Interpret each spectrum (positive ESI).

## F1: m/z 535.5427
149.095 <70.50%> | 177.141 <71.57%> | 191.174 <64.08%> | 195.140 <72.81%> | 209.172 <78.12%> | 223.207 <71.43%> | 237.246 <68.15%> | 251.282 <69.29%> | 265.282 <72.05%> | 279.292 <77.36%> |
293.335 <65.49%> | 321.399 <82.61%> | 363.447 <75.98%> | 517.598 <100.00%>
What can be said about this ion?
Likely inorganic or metal-containing ion. This scan alone may not settle the call. RT = 4047 s

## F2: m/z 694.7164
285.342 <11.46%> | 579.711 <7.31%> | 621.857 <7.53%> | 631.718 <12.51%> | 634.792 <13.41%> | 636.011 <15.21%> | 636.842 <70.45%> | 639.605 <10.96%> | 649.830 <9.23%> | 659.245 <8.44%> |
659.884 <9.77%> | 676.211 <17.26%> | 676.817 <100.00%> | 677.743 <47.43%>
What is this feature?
Likely inorganic or metal-containing ion. RT = 4025 s

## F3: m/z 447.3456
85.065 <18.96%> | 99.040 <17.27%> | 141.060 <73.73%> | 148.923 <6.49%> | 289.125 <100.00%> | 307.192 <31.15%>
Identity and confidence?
Ion formula probably C28H47O4+. This scan alone may not settle the call. Much of the strong signal is not assigned to this ion. RT = 4068 s

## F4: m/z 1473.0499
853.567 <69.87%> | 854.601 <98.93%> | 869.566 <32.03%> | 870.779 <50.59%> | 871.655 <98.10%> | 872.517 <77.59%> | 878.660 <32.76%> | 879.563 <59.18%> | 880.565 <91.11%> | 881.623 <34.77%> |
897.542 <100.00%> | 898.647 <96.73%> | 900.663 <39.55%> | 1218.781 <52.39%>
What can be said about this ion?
Ion formula probably C81H152NO17P2+. Much of the strong signal is not assigned to this ion. RT = 4025 s

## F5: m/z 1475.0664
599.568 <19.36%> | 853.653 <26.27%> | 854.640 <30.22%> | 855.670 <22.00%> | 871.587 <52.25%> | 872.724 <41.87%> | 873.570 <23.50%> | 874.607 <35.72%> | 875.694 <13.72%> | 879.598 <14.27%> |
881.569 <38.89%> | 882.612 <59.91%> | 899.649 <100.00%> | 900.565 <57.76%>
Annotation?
Ion formula probably C81H154NO17P2+. This scan alone may not settle the call. Much of the strong signal is not assigned to this ion. RT = 4061 s

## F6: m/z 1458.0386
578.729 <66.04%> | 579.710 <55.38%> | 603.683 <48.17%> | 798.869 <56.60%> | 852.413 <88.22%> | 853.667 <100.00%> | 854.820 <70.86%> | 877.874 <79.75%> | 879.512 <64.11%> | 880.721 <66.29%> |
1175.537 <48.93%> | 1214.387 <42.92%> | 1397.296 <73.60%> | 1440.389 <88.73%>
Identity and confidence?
Ion formula probably C81H151O17P2+. This ion alone may not settle the call. Much of the strong signal is not assigned to this ion. RT = 4070 s

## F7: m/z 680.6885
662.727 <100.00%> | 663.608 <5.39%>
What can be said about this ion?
Ion formula C44H90NO3+; adduct and structure open. This scan alone may not settle the call. RT = 4058 s

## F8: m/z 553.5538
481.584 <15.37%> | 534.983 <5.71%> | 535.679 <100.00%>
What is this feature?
Likely inorganic or metal-containing ion. This scan alone may not settle the call. RT = 4050 s

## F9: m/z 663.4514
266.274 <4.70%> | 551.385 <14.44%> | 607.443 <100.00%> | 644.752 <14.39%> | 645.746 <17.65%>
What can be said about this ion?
Ion formula C42H64O4P+; adduct and structure open. This scan alone may not settle the call. Much of the strong signal is not assigned to this ion. RT = 4037 s

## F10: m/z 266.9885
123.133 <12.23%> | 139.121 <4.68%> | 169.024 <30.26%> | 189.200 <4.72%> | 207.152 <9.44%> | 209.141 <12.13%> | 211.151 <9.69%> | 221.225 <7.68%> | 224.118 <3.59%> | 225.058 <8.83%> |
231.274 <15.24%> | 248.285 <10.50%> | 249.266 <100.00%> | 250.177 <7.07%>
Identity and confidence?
Likely inorganic or metal-containing ion. This scan alone may not settle the call. RT = 4003 s

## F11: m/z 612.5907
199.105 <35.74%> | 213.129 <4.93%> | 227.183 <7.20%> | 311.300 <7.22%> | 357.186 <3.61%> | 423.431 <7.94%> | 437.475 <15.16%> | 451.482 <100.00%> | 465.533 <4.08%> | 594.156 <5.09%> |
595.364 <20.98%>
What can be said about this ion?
Ion formula probably C38H78NO4+. This scan alone may not settle the call. Much of the strong signal is not assigned to this ion. RT = 4090 s

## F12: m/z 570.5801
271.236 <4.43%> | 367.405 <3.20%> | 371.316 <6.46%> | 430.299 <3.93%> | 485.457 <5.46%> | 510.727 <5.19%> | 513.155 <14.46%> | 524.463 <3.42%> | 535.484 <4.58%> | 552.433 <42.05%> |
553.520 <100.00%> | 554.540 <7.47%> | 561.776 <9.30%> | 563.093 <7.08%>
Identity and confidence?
Ion formula probably C36H76NO3+. This scan alone may not settle the call. RT = 4052 s

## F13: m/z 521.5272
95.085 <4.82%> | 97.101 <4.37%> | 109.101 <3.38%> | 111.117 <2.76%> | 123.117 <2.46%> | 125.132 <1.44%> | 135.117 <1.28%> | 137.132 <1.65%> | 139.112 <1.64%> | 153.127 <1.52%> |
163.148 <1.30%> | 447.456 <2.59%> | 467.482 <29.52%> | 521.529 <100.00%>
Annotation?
Likely inorganic or metal-containing ion. This scan alone may not settle the call. RT = 4005 s

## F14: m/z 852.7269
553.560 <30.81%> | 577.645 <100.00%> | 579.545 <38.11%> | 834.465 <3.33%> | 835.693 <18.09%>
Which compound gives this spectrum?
Ion formula C51H98NO8+; adduct and structure open. This scan alone may not settle the call. RT = 4018 s

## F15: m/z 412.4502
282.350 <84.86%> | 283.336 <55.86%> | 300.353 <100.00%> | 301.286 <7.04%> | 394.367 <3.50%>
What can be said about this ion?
Ion formula probably C27H58NO+. This scan alone may not settle the call. Much of the strong signal is not assigned to this ion. RT = 4015 s

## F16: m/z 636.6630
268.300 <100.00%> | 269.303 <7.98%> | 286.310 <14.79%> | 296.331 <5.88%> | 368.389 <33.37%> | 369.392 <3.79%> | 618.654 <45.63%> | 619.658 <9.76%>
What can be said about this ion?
[M+H]+ of C42H85NO2; a weak lead is N-[(2S,3R)-3-hydroxyoctadecan-2-yl]tetracosanamide, CCCCCCCCCCCCCCCCCCCCCCCC(=O)NC(C)C(O)CCCCCCCCCCCCCCC or something close to it. RT = 4019 s.
Peak formulas, by exact mass: m/z 618.654 C42H84NO+ (loss of H2O); m/z 368.389 C24H50NO+; m/z 296.331 C20H42N+; m/z 286.310 C18H40NO+; m/z 268.300 C18H38N+
Chance of each structure for C42H85NO2 [M+H]+: 52% N-[(2S,3R)-3-hydroxyoctadecan-2-yl]tetracosanamide, CCCCCCCCCCCCCCCCCCCCCCCC(=O)NC(C)C(O)CCCCCCCCCCCCCCC; 5% N-(1-hydroxyoctadecan-2-yl)tetracosanamide, CCCCCCCCCCCCCCCCCCCCCCCC(=O)NC(CO)CCCCCCCCCCCCCCCC; 43% none of these

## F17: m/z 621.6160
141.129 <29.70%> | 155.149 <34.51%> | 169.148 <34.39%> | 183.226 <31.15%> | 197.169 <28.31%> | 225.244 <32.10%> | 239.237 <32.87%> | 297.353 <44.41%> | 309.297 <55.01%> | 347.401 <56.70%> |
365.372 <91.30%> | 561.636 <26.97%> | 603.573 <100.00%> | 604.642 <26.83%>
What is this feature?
Unknown. RT = 4097 s

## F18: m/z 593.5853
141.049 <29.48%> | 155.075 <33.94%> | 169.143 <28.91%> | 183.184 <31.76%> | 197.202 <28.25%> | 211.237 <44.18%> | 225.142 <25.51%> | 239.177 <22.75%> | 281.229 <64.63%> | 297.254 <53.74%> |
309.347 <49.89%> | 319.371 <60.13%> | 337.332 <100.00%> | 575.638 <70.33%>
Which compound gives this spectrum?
Ion formula probably C39H77O3+. This scan alone may not settle the call. RT = 4017 s

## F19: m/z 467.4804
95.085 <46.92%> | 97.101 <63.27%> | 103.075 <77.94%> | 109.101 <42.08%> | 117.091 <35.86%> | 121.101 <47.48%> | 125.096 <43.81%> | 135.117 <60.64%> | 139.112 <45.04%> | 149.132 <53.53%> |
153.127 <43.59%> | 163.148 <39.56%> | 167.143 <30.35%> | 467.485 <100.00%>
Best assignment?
Formula candidates: C31H63O2+, score 0.88. If right, neutral C31H62O2, [M+H]+. Assuming C31H63O2+: main product ions: 167.143 C11H19O+, 163.148 C12H19+, 153.127 C10H17O+, 149.132 C11H17+, 139.112 C9H15O+, 135.117 C10H15+, 125.096 C8H13O+, 121.101 C9H13+, 117.091 C6H13O2+, 109.101 C8H13+, 103.075 C5H11O2+, 97.101 C7H13+, 95.085 C7H11+. RT = 4006 s

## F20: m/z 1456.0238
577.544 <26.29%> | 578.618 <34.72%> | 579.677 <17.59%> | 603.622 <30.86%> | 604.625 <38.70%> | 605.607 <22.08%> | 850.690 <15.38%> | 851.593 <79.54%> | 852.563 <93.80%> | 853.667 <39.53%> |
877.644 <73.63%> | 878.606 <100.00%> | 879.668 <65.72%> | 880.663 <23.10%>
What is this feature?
Ion formula probably C81H149O17P2+. This ion alone may not settle the call. Much of the strong signal is not assigned to this ion. RT = 4032 s

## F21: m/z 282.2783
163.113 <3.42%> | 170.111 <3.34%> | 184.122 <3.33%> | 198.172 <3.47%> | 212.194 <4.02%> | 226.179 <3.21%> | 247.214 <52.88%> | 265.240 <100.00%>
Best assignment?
Ion formula probably C18H36NO+. This scan alone may not settle the call. RT = 4036 s

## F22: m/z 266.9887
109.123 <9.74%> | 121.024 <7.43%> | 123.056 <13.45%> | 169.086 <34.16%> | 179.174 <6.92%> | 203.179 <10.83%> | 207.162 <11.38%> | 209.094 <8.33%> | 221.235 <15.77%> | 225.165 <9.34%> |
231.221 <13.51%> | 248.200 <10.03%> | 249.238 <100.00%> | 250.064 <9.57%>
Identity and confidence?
Likely inorganic or metal-containing ion. This scan alone may not settle the call. RT = 4062 s

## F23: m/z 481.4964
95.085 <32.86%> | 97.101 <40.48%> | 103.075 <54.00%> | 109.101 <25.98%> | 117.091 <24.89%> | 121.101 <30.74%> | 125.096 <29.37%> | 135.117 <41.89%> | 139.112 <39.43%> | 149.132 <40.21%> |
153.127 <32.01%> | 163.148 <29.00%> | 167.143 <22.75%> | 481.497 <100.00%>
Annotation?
Ion formula probably C32H65O2+. Class: Fatty Acyls. RT = 4050 s.
Peak formulas, by exact mass: m/z 481.497 C32H65O2+ (precursor); m/z 167.143 C11H19O+; m/z 163.148 C12H19+; m/z 153.127 C10H17O+; m/z 149.132 C11H17+; m/z 139.112 C9H15O+; m/z 135.117 C10H15+; m/z 125.096 C8H13O+; m/z 121.101 C9H13+; m/z 117.091 C6H13O2+; m/z 109.101 C8H13+; m/z 103.075 C5H11O2+; m/z 97.101 C7H13+; m/z 95.085 C7H11+

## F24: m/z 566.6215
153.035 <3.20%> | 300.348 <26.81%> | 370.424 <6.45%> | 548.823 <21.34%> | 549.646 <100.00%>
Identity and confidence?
Likely inorganic or metal-containing ion. RT = 4055 s

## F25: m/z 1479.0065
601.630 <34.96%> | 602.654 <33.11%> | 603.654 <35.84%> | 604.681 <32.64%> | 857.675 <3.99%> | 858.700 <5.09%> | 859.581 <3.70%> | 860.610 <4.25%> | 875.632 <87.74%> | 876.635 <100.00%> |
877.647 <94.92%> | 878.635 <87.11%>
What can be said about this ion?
Ion formula probably C81H148NaO17P2+. What was isolated is the M+1 isotope of that ion. RT = 4002 s

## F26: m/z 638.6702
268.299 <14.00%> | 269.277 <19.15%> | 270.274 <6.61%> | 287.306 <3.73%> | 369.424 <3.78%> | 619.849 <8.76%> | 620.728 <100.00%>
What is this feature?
Ion formula probably C42H86NO2+. What was isolated is the M+2 isotope of that ion. RT = 4026 s

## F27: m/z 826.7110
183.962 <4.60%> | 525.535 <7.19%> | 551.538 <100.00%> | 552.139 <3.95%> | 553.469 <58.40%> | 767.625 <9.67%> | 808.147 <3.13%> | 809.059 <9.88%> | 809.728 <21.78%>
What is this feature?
Ion formula C49H96NO8+; adduct and structure open. Class: Glycerolipids. This scan alone may not settle the call. RT = 4019 s.
Peak formulas, by exact mass: m/z 551.538 C36H71O3+

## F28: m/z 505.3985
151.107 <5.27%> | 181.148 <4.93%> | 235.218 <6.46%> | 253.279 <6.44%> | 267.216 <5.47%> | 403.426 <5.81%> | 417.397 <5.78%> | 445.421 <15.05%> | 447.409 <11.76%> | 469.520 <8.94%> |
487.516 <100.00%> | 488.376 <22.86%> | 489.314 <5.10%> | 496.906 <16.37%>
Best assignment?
Ion formula probably C30H53N2O4+. This scan alone may not settle the call. RT = 4066 s

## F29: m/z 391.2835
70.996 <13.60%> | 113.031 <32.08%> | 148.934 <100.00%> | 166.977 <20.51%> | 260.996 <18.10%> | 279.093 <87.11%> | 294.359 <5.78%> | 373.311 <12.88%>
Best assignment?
Ion formula probably C24H39O4+. This scan alone may not settle the call. Much of the strong signal is not assigned to this ion. RT = 4041 s

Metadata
Source: Homo sapiens
Mass spectrometer: LTQ Orbitrap Velos
This injection: treatment: MERS-CoV delta16 mutant infection; method: lipidomics, positive mode; time: 7 hours; material: Calu-3 2B4 cells
Data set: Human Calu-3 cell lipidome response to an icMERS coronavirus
